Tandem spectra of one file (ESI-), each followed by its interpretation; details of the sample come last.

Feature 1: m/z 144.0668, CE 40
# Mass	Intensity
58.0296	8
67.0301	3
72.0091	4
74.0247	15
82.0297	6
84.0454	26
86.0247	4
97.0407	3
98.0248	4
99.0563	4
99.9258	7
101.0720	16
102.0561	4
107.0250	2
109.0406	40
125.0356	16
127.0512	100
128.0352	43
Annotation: Fragments with one fitting formula: 128.0352 C5H6NO3-, 84.0454 C4H6NO-, 82.0297 C4H4NO-, 74.0247 C2H4NO2-, 58.0296 C2H4NO-. Possible markers: 74.0247 (glycinate). No confident formula. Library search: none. The spectrum may be mixed. tR 542 s.

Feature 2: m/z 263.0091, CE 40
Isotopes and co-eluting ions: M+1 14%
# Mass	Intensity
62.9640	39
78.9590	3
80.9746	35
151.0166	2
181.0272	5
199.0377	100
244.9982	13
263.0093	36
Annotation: Tentative composition C5H13O8P2-. tR 543 s.

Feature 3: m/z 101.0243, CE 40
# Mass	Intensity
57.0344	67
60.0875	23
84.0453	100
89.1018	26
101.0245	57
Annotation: Ion formula C4H5O3-; adduct and structure open. The spectrum may be mixed. tR 544 s.

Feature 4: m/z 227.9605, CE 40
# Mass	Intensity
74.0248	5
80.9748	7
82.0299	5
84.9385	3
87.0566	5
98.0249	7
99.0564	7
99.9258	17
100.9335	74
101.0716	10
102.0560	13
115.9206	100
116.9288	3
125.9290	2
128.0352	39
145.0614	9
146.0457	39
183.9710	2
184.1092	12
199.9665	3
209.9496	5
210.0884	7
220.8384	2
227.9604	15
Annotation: Likely metal adduct ion. Confidence 0.57. tR 544 s.

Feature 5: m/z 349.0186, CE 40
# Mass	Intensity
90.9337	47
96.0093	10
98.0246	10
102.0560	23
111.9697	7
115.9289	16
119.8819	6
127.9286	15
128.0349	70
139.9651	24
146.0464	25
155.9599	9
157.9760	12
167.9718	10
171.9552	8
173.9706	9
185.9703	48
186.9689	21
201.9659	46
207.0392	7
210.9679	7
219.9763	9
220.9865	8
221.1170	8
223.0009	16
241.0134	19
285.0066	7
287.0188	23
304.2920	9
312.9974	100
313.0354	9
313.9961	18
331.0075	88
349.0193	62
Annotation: Precursor loses H2O to 331.0075, 2 H2O to 312.9974. Fragments with one fitting formula: 128.0349 C5H6NO3-, 102.0560 C4H8NO2-, 98.0246 C4H4NO2-, 96.0093 C4H2NO2-. Tentative formulas, best first: C9H10N4O9P- (65% of fragment height). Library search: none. tR 545 s.

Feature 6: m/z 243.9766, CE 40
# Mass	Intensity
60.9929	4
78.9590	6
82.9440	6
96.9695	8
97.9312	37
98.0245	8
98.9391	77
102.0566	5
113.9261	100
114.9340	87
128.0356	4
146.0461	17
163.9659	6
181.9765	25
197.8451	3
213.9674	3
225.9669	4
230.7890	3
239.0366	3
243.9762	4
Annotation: Likely inorganic or metal-containing ion. Confidence 0.80. tR 545 s.

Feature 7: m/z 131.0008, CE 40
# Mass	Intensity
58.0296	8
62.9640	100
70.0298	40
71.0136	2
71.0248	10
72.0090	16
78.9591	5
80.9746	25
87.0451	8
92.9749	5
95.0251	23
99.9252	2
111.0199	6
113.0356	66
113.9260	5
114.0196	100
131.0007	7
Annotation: Fragments with one fitting formula: 95.0251 C4H3N2O-, 71.0248 C2H3N2O-, 70.0298 C3H4NO-. No confident formula. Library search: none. The spectrum may be mixed. tR 545 s.

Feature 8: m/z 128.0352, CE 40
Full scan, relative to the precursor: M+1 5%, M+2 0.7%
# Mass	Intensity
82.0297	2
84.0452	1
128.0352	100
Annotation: Ion formula C5H6NO3-; adduct and structure open. Class: Carboxylic acids and derivatives. Confidence 1.00. tR 545 s.
Peak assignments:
  m/z 82.0297 C4H4NO-
  m/z 84.0452 C4H6NO-
  m/z 128.0352 C5H6NO3- precursor

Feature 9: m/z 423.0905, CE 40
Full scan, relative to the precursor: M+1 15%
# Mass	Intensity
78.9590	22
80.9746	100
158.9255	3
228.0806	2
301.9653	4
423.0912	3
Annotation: Tentative composition C12H24O14P-. This scan alone may not settle the call. Confidence 0.85. tR 545 s.
Peak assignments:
  m/z 78.9590 O3P-
  m/z 80.9746 H2O3P-
  m/z 423.0912 C12H24O14P- precursor

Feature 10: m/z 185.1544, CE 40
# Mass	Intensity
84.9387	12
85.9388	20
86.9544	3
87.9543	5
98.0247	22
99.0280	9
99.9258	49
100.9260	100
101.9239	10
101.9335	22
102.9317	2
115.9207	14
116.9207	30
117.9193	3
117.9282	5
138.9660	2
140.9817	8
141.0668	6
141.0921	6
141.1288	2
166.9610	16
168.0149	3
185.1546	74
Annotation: Tentative composition C11H21O2-. Much of the strong signal is not assigned to this ion. The spectrum may be mixed. tR 546 s.

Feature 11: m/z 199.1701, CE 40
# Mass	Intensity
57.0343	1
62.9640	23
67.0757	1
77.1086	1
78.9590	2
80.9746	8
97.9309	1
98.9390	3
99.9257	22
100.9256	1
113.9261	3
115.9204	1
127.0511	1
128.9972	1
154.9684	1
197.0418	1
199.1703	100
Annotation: Ion formula C12H23O2-; adduct and structure open. tR 546 s.

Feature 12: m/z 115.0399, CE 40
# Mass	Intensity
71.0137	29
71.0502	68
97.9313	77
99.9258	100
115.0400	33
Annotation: Likely formula C5H8O3 ([M-H]-, ion C5H7O3-). The spectrum may be mixed. tR 546 s.

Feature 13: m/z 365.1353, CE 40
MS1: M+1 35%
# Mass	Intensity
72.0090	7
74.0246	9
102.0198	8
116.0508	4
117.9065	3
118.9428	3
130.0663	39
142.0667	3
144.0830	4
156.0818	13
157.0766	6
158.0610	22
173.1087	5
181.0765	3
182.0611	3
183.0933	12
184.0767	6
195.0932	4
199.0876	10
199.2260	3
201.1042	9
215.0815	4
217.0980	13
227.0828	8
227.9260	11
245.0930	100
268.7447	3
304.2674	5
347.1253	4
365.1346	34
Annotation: [M-H]- of C17H22N2O7; a weak lead is Tryptophan 2-C-mannoside, NC(Cc1c(C2OC(CO)C(O)C(O)C2O)[nH]c2ccccc12)C(=O)O or something close to it. Confidence 0.65. tR 546 s.
Peak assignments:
  m/z 72.0090 C2H2NO2-
  m/z 74.0246 C2H4NO2-
  m/z 102.0198 C3H4NO3-
  m/z 116.0508 C8H6N-
  m/z 130.0663 C9H8N-
  m/z 156.0818 C11H10N-
  m/z 157.0766 C10H9N2-
  m/z 158.0610 C10H8NO-
  m/z 173.1087 C11H13N2-
  m/z 183.0933 C12H11N2-
  m/z 184.0767 C12H10NO-
  m/z 199.0876 C12H11N2O-
  m/z 217.0980 C12H13N2O2-
  m/z 227.0828 C13H11N2O2-
  m/z 245.0930 C13H13N2O3-
  m/z 365.1346 C17H21N2O7- precursor
Chance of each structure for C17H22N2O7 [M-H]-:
  37% Tryptophan 2-C-mannoside, NC(Cc1c(C2OC(CO)C(O)C(O)C2O)[nH]c2ccccc12)C(=O)O
  13% O=C(O)C1Cc2c([nH]c3ccccc23)C(C(O)C(O)C(O)C(O)CO)N1
  50% none of these

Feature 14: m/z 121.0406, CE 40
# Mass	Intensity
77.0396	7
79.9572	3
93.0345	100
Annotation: Likely formula C6H6N2O ([M-H]-, ion C6H5N2O-). The spectrum may be mixed. tR 546 s.

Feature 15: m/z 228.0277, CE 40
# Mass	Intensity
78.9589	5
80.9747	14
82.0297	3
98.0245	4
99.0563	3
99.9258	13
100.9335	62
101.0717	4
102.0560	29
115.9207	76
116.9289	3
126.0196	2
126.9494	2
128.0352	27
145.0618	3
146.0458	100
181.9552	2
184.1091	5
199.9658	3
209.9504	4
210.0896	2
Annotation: Tentative composition C5H11NO7P-. Confidence 0.63. tR 547 s.
Peak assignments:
  m/z 78.9589 O3P-
  m/z 80.9747 H2O3P-
  m/z 98.0245 C4H4NO2-
  m/z 102.0560 C4H8NO2-
  m/z 128.0352 C5H6NO3-
  m/z 146.0458 C5H8NO4-

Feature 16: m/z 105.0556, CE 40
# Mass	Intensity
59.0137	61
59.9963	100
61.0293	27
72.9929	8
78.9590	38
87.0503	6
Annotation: Tentative composition C4H9O3-. Another ion of the same compound would help confirm this. Much of the strong signal is not assigned to this ion. tR 548 s.

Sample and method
Acquired on: Thermo Q Exactive HF-X Orbitrap
Study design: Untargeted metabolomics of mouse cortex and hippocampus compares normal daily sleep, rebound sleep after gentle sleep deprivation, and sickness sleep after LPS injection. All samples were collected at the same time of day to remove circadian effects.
Sample metadata: method: data-dependent MS/MS, negative mode; run type: pooled QC; material: Brain; chromatography: HILIC; SeQuant ZIC- pHILIC (150 x 2.1mm,5um)
Dataset: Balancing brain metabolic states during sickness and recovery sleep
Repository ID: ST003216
